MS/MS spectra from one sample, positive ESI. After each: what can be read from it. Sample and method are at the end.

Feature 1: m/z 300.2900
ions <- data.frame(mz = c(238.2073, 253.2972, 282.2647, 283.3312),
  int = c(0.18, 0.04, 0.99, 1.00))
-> Composition C18H38NO2+; not identified further. This scan alone may not settle the call. Some main peaks are unassigned, so the spectrum may be mixed. Eluted at 1817 s.

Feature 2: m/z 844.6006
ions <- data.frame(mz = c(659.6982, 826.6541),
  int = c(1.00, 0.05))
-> Composition C46H87NO10P+; not identified further. This scan alone may not settle the call. Some main peaks are unassigned, so the spectrum may be mixed. Eluted at 1820 s.

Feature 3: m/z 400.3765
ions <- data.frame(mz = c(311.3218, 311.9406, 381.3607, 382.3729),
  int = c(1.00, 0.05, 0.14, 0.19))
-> Tentative composition C24H50NO3+. Some main peaks are unassigned, so the spectrum may be mixed. Eluted at 1824 s.

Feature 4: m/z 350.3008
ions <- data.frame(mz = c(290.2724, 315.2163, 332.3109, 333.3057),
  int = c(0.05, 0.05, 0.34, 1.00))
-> Composition C20H41NNaO2+; not identified further. Another ion of the same compound would help confirm this. Eluted at 1836 s.

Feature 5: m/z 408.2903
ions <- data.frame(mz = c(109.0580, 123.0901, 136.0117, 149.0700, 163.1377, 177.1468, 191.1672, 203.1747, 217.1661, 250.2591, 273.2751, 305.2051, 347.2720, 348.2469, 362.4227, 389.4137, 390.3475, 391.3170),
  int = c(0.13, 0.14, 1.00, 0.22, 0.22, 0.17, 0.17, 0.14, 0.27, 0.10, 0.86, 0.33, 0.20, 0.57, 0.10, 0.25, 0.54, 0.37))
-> Composition C24H42NO2S+; not identified further. This scan alone may not settle the call. Some main peaks are unassigned, so the spectrum may be mixed. Eluted at 1827 s.

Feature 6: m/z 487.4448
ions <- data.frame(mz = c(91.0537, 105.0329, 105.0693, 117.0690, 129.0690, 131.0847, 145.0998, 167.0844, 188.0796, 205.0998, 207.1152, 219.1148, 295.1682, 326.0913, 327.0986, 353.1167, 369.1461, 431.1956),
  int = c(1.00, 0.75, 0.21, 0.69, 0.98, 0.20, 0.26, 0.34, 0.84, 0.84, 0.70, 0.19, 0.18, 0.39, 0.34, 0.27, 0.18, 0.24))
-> Low-mass fragments fit 145.0998 C11H13+, 131.0847 C10H11+, 129.0690 C10H9+, 117.0690 C9H9+, 105.0693 C8H9+, 91.0537 C7H7+. Eluted at 1861 s.

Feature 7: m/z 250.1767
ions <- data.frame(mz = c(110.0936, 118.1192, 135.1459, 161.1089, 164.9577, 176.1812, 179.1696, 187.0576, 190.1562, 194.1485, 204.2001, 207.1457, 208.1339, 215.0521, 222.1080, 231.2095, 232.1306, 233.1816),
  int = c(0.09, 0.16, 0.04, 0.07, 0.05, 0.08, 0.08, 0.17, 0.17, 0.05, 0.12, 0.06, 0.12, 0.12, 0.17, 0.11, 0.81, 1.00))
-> Composition C13H25NNaO2+; not identified further. Another ion of the same compound would help confirm this. Some main peaks are unassigned, so the spectrum may be mixed. Eluted at 1851 s.

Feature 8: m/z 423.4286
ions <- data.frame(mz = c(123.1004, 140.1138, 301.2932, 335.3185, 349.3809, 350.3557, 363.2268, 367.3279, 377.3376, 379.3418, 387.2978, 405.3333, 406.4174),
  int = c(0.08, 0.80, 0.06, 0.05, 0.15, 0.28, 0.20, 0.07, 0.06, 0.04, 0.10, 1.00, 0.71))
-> Composition C27H55N2O+; not identified further. This scan alone may not settle the call. Some main peaks are unassigned, so the spectrum may be mixed. Eluted at 1839 s.

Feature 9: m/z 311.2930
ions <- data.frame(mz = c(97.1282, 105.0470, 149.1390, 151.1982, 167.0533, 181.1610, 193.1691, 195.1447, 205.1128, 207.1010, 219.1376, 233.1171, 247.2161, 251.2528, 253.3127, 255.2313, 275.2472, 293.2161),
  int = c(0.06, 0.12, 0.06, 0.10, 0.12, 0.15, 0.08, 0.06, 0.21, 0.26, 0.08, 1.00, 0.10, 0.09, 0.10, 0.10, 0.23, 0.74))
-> Mass differences fit C4H8 to 255.2313. Eluted at 1847 s.

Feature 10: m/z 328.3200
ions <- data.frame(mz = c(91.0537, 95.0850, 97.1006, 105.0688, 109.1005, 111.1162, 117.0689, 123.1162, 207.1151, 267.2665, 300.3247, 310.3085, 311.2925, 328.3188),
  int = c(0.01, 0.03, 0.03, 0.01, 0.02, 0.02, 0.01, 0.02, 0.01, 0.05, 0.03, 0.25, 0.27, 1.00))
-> [M+H]+ of C20H41NO2; a weak lead is NAE 18:0, CCCCCCCCCCCCCCCCCC(=O)NCCO or something close to it. Class: Organonitrogen compounds. Eluted at 1823 s.
Fragment ions: 91.0537 C7H7+ | 95.0850 C7H11+ | 97.1006 C7H13+ | 105.0688 C8H9+ | 109.1005 C8H13+ | 111.1162 C8H15+ | 123.1162 C9H15+ | 267.2665 C18H35O+ (C2H7NO lost) | 300.3247 C19H42NO+ (CO lost) | 310.3085 C20H40NO+ (H2O lost) | 311.2925 C20H39O2+ (NH3 lost) | 328.3188 C20H42NO2+ (precursor)
Candidates for C20H41NO2 [M+H]+, with the chance of each: NAE 18:0, CCCCCCCCCCCCCCCCCC(=O)NCCO 0.69 | not listed 0.31

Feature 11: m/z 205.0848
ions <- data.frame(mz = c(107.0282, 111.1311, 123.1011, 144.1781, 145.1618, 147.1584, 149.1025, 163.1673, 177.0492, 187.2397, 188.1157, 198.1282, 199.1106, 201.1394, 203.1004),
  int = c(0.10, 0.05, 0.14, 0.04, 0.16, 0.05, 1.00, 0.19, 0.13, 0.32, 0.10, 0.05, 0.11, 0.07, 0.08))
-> Tentative composition C12H13O3+. This scan alone may not settle the call. Some main peaks are unassigned, so the spectrum may be mixed. Eluted at 1842 s.

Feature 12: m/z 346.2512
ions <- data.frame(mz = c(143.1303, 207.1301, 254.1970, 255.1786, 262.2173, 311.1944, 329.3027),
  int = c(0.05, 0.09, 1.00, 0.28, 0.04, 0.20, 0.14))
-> Tentative composition C25H32N+. This scan alone may not settle the call. Some main peaks are unassigned, so the spectrum may be mixed. Eluted at 1811 s.

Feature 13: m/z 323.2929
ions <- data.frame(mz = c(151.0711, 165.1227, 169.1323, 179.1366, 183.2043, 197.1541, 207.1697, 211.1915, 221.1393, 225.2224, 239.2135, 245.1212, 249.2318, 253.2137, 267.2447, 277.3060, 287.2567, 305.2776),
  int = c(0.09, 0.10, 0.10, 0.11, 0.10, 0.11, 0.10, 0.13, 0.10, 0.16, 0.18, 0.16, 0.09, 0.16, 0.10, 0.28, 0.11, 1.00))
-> Tentative composition C21H39O2+. Eluted at 1846 s.

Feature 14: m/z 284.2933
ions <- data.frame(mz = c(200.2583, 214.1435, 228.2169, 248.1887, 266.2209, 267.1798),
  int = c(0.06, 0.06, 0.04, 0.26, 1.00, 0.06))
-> Composition C18H38NO+; not identified further. Some main peaks are unassigned, so the spectrum may be mixed. Eluted at 1841 s.

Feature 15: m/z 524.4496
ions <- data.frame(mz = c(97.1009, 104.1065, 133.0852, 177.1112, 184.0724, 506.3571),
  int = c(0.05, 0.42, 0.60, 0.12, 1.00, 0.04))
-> Low-mass fragments fit 104.1065 C5H14NO+, 97.1009 C7H13+. Eluted at 1846 s.

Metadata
Species: Homo sapiens
Acquired on: LTQ Orbitrap Velos
Sample: treatment: icMERS-CoV infection; time: 48 h; material: primary human airway epithelial cells; method: lipidomics, positive mode, LC-MS/MS, LTQ Orbitrap Velos; extract: MPLEx chloroform/methanol, lipid phase
Study: Primary human airway epithelial cells lipidome response to an icMERS coronavirus
